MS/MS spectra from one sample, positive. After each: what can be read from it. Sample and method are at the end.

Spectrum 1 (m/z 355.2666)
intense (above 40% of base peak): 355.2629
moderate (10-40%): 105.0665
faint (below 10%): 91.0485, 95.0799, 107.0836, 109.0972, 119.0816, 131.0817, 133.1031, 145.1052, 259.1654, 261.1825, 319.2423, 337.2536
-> Losses from the precursor: H2O to 337.2536, 2 H2O to 319.2423. No confident formula. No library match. Observed at 16.5 min.

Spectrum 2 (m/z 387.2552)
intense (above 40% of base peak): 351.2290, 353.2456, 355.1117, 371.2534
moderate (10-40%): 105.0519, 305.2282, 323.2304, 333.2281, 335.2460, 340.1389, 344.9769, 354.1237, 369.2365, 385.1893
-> Best ion formula, uncertain: C24H35O4+. Observed at 14.0 min.

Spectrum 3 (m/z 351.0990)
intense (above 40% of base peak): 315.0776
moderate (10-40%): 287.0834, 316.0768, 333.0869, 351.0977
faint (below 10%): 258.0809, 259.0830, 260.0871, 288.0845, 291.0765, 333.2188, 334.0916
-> Best ion formula, uncertain: C19H15N2O5+. Confidence 0.58. Observed at 17.8 min.
Peak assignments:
287.0834 C18H11N2O2+ (loss of CH2O2 + H2O)
291.0765 C17H11N2O3+ (loss of C2H4O2)
315.0776 C19H11N2O3+ (loss of 2 H2O)
333.0869 C19H13N2O4+ (loss of H2O)
351.0977 precursor

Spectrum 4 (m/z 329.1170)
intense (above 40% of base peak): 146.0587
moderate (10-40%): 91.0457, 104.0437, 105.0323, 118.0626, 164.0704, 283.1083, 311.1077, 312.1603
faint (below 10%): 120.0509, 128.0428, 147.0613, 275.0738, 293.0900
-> Losses from the precursor: H2O to 311.1077, CH2O2 to 283.1083. No confident formula. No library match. Observed at 15.5 min.

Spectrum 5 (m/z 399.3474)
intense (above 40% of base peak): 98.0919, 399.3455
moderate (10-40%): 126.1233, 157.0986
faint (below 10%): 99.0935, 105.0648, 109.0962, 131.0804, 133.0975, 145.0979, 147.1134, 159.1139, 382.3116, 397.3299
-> Low-mass fragments fit 131.0804 C5H11N2O2+, 105.0648 C3H9N2O2+. No confident formula. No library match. Observed at 13.0 min.

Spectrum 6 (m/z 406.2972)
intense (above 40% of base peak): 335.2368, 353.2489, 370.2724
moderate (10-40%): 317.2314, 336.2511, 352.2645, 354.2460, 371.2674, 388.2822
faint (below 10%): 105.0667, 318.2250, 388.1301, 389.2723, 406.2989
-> Best ion formula, uncertain: C24H40NO4+. Confidence 0.59. Observed at 13.1 min.
Peak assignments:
318.2250 C23H28N+ (loss of CH12O4)
335.2368 C24H31O+ (loss of H9NO3)
336.2511 C20H34NO3+ (loss of C4H6O)
352.2645 C24H34NO+ (loss of 3 H2O)
353.2489 C24H33O2+ (loss of 2 H2O + NH3)
354.2460 C23H32NO2+ (loss of CH8O2)
370.2724 C24H36NO2+ (loss of 2 H2O)
388.2822 C24H38NO3+ (loss of H2O)
389.2723 C24H37O4+ (loss of NH3)
406.2989 precursor
Structure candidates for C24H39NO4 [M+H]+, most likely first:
0.18 CC(CCC(N)=O)C1CCC2C3C(=O)CC4CC(O)CCC4(C)C3CC(O)C12C (in silico)
0.82 something else

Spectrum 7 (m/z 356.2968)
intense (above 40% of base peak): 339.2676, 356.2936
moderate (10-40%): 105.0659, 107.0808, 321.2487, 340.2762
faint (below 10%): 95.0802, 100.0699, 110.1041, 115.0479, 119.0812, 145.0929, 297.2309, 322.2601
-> Best ion formula, uncertain: C24H38NO+. Observed at 17.7 min.

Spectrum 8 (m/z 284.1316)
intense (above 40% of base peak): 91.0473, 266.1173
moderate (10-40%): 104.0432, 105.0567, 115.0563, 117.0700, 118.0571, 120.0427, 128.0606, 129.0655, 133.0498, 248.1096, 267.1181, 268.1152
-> Losses from the precursor: 2 H2O to 248.1096. No confident formula. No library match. Observed at 17.7 min.

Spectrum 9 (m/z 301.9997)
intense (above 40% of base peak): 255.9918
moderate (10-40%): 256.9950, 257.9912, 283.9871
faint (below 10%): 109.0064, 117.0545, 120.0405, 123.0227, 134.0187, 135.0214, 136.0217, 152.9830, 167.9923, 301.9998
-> Losses from the precursor: H2O to 283.9871, CH2O2 to 255.9918. No confident formula. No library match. Observed at 13.8 min.

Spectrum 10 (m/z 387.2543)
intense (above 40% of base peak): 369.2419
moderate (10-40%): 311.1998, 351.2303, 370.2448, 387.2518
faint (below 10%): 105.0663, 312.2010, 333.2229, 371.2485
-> Composition C24H35O4+; not identified further. This scan alone may not settle the call. Confidence 0.94. Observed at 17.1 min.
Peak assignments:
311.1998 C21H27O2+ (loss of C3H8O2)
333.2229 C24H29O+ (loss of 3 H2O)
351.2303 C24H31O2+ (loss of 2 H2O)
369.2419 C24H33O3+ (loss of H2O)
387.2518 precursor

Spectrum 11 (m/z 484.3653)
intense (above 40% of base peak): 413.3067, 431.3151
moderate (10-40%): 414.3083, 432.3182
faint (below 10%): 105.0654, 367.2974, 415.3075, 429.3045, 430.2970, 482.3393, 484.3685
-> Likely CC(CCCC(CO)C(=O)O)C1CCC2C3C(O)CC4CC(O)CCC4(C)C3CC(O)C12C or a close isomer (C27H46O6, [M+NH4]+). Likely class: Steroids and steroid derivatives. Confidence 0.82. Observed at 17.9 min.
Peak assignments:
367.2974 C26H39O+
413.3067 C27H41O3+ (loss of H9NO3)
415.3075 C23H43O6+ (loss of C4H7N)
431.3151 C27H43O4+ (loss of 2 H2O + NH3)
484.3685 precursor
Structure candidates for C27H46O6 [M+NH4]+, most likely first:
0.29 CC(CCC(O)C(C)C(=O)O)C1CCC2C3C(O)CC4CC(O)CCC4(C)C3CC(O)C12C
0.09 CC(CCCC(C)(O)C(=O)O)C1CCC2C3C(O)CC4CC(O)CCC4(C)C3CC(O)C12C
0.08 CC(CC(O)CC(C)C1CCC2C3C(O)CC4CC(O)CCC4(C)C3CC(O)C12C)C(=O)O
0.07 CC(CCCC(C)C1CCC2C3C(O)C(O)C4CC(O)CCC4(C)C3CC(O)C12C)C(=O)O
0.05 CC(CCCC(CO)C(=O)O)C1CCC2C3C(O)CC4CC(O)CCC4(C)C3CC(O)C12C
0.42 something else

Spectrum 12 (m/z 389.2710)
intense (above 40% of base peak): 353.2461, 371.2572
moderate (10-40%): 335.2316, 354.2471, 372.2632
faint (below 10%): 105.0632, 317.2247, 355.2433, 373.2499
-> Ion C24H37O4+, likely [M+H]+ of C24H36O4; structure open. Confidence 0.77. Observed at 15.9 min.
Peak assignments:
317.2247 C24H29+ (loss of H8O4)
353.2461 C24H33O2+ (loss of 2 H2O)
371.2572 C24H35O3+ (loss of H2O)

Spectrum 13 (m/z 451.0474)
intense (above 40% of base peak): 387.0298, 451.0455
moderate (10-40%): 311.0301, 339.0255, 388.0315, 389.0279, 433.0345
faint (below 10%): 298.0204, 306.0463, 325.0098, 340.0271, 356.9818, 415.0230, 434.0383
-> Losses from the precursor: H2O to 433.0345, CH2O2 + H2O to 387.0298. Candidate ion formulas, none certain: C14H15N2O15+, score 0.39; C18H15N2O10S+, score 0.19. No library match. Observed at 16.3 min.

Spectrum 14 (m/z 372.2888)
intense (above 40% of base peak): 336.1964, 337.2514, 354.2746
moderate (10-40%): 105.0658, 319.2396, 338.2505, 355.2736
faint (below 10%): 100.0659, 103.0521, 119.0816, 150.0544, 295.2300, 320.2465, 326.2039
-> Best ion formula, uncertain: C24H38NO2+. This scan alone may not settle the call. Observed at 14.4 min.

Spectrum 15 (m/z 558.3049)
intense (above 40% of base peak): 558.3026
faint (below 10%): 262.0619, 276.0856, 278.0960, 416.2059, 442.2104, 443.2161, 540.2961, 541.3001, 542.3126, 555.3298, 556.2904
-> Losses from the precursor: H2O to 540.2961. Candidate ion formulas, none certain: C29H45NNaO8+, score 0.74; C26H44N3O10+, score 0.14. Top candidate: [M+Na]+ of C29H45NO8. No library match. Observed at 16.9 min.

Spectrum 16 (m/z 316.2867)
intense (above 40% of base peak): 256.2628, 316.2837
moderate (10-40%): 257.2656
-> Losses from the precursor: C2H4O2 to 256.2628. Candidate ion formulas, none certain: C18H38NO3+, score 0.51. Top candidate: [M+H]+ of C18H37NO3. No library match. Observed at 17.4 min.

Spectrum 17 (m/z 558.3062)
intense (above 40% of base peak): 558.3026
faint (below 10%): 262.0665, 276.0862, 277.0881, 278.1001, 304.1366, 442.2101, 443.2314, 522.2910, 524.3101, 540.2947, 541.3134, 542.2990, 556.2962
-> Losses from the precursor: H2O to 540.2947. Candidate ion formulas, none certain: C24H49NO11P+, score 0.61. Top candidate: [M+H]+ of C24H48NO11P. Assuming C24H49NO11P+: peaks explained: 540.2947 C24H47NO10P+, 277.0881 C18H13O3+. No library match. Observed at 18.2 min.

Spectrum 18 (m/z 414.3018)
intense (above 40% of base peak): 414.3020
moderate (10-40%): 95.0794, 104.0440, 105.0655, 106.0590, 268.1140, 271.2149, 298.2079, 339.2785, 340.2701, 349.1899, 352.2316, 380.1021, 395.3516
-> Best ion formula, uncertain: C26H40NO3+. This scan alone may not settle the call. Much of the strong signal is not assigned to this ion. Observed at 16.9 min.

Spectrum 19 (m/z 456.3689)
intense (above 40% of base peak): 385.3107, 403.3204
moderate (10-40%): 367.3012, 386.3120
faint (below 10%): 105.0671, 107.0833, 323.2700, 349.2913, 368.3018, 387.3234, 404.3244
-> Ion C26H50NO5+, likely [M+NH4]+ of C26H46O5; structure open. This scan alone may not settle the call. Confidence 0.90. Observed at 16.0 min.
Peak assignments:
367.3012 C26H39O+ (loss of H11NO4)
385.3107 C26H41O2+ (loss of H9NO3)
403.3204 C26H43O3+ (loss of 2 H2O + NH3)
Structure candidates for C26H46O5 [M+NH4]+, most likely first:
0.10 CC(O)C(O)CCC(C)C1CCC2C3C(O)CC4CC(O)CCC4(C)C3CC(O)C12C
0.06 CC(CCC(O)CCO)C1CCC2C3C(O)CC4CC(O)CCC4(C)C3CC(O)C12C
0.84 something else

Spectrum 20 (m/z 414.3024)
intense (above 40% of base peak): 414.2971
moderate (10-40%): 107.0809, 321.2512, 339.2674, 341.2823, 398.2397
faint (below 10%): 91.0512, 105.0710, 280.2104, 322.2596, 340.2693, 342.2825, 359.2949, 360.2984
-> Best ion formula, uncertain: C26H40NO3+. May be an in-source fragment. Confidence 0.63. Observed at 17.3 min.
Peak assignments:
105.0710 C8H9+
339.2674 C24H35O+ (loss of C2H5NO2)
341.2823 C24H37O+ (loss of C2H3NO2)
342.2825 C23H36NO+ (loss of C3H4O2)
359.2949 C24H39O2+ (loss of C2HNO)
414.2971 precursor

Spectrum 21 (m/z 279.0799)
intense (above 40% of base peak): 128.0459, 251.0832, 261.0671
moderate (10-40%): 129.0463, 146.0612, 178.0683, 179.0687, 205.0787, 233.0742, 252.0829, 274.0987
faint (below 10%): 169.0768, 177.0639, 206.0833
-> Best ion formula, uncertain: C16H11N2O3+. Observed at 14.9 min.

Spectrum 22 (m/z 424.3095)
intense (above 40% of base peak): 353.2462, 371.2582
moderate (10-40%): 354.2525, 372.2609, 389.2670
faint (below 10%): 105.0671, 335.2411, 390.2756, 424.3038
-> Ion C24H42NO5+, likely [M+NH4]+ of C24H38O5; structure open. Confidence 0.97. Observed at 15.9 min.
Peak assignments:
353.2462 C24H33O2+ (loss of H9NO3)
371.2582 C24H35O3+ (loss of 2 H2O + NH3)
389.2670 C24H37O4+ (loss of H2O + NH3)
424.3038 precursor
Structure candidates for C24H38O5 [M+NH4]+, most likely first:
0.30 7-Ketodeoxycholic acid, CC(CCC(=O)O)C1CCC2C3C(=O)CC4CC(O)CCC4(C)C3CC(O)C12C
0.04 CC(CCC(=O)O)C1CCC2C3C(O)CC4CC(O)CCC4(C)C3C(=O)CC12C
0.66 something else

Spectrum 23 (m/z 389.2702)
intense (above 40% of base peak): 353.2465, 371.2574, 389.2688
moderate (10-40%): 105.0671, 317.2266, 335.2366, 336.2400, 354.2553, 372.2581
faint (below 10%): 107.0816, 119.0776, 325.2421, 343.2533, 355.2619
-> Ion C24H37O4+, likely [M+H]+ of C24H36O4; structure open. Confidence 0.78. Observed at 13.8 min.
Peak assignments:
317.2266 C24H29+ (loss of H8O4)
335.2366 C24H31O+ (loss of 3 H2O)
353.2465 C24H33O2+ (loss of 2 H2O)
371.2574 C24H35O3+ (loss of H2O)
389.2688 precursor

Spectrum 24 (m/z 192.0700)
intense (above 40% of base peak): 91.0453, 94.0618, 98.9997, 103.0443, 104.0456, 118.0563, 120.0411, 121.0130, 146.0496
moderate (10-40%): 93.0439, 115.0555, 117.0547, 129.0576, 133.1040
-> Low-mass fragments fit 117.0547 C5H9O3+. No confident formula. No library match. Observed at 13.2 min.

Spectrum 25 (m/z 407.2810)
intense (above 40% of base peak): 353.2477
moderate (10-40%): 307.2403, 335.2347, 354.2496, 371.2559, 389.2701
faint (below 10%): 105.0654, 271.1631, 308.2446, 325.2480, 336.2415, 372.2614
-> Likely 3-alpha-7-beta-12-keto, CC(CCC(=O)O)C1CCC2C3C(O)CC4CC(O)CCC4(C)C3CC(=O)C12C or a close isomer (C24H38O5, [M+H]+). Likely class: Steroids and steroid derivatives. Confidence 0.87. Observed at 15.1 min.
Peak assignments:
307.2403 C23H31+
335.2347 C24H31O+ (loss of H8O4)
353.2477 C24H33O2+ (loss of 3 H2O)
371.2559 C24H35O3+ (loss of 2 H2O)
389.2701 C24H37O4+ (loss of H2O)
Structure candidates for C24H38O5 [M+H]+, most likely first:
0.40 3-alpha-7-beta-12-keto, CC(CCC(=O)O)C1CCC2C3C(O)CC4CC(O)CCC4(C)C3CC(=O)C12C
0.04 3alpha,12beta-Dihydroxy-11-oxo-5beta-cholan-24-oic Acid, CC(CCC(=O)O)C1CCC2C3CCC4CC(O)CCC4(C)C3C(=O)C(O)C12C
0.03 3alpha,9alpha-Dihydroxy-11-oxo-5beta-cholan-24-oic Acid, CC(CCC(=O)O)C1CCC2C3CCC4CC(O)CCC4(C)C3(O)C(=O)CC12C
0.03 CC(CCC(=O)O)C1CCC2C3C(O)C(=O)C4CC(O)CCC4(C)C3CCC12C
0.50 something else

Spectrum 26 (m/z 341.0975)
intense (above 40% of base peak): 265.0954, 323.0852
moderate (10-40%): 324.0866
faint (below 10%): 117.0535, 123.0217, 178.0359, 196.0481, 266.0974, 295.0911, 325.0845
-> Losses from the precursor: H2O to 323.0852. Candidate ion formulas, none certain: C14H17N2O8+, score 0.66; C15H15F2N2O5+, score 0.32. Top candidate: [M+H]+ of C14H16N2O8. Assuming C14H17N2O8+: main product ions: 323.0852 C14H15N2O7+, 295.0911 C13H15N2O6+, 178.0359 C5H8NO6+, 117.0535 C5H9O3+. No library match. Observed at 16.1 min.

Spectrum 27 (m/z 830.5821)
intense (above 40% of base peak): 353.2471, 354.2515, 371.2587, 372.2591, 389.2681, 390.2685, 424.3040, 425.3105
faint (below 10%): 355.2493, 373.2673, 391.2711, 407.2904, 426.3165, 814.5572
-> [2M+NH4]+ of C24H38O5; best candidate, uncertain: 7-Ketodeoxycholic acid, CC(CCC(=O)O)C1CCC2C3C(=O)CC4CC(O)CCC4(C)C3CC(O)C12C. Another ion of the same compound would help confirm this. Confidence 0.52. Observed at 15.8 min.
Peak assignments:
353.2471 C24H33O2+
354.2515 C16H36NO7+
371.2587 C24H35O3+
389.2681 C24H37O4+
425.3105 C21H45O8+

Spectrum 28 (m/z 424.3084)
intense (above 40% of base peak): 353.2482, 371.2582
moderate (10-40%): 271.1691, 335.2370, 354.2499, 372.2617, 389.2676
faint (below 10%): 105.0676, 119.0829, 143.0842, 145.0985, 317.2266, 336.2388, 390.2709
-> Likely 7-Ketodeoxycholic acid, CC(CCC(=O)O)C1CCC2C3C(=O)CC4CC(O)CCC4(C)C3CC(O)C12C or a close isomer (C24H38O5, [M+NH4]+). Confidence 0.85. Observed at 15.0 min.
Peak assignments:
143.0842 C11H11+
335.2370 C24H31O+ (loss of H11NO4)
353.2482 C24H33O2+ (loss of H9NO3)
371.2582 C24H35O3+ (loss of 2 H2O + NH3)
389.2676 C24H37O4+ (loss of H2O + NH3)
Structure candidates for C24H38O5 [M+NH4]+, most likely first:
0.47 7-Ketodeoxycholic acid, CC(CCC(=O)O)C1CCC2C3C(=O)CC4CC(O)CCC4(C)C3CC(O)C12C
0.53 something else

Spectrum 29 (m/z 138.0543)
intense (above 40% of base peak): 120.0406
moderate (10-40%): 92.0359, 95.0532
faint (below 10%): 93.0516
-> Composition C7H8NO2+; not identified further. This scan alone may not settle the call. Observed at 14.6 min.

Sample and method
Listed for the study as a whole: Salinispora, Pseudomonas stutzeri, Pseudomonas plecoglossicida, Bacillus velezensis
MS platform: micrOTOF-Q II
Preparation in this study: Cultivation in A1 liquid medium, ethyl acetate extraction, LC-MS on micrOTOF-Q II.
Material: culture extract
Extract: ethyl acetate
Medium: A1 liquid medium
Dataset: Dataset Creation from GNPS Molcular Networking - LOTE03
Tags: Marine, Bacteria
Repository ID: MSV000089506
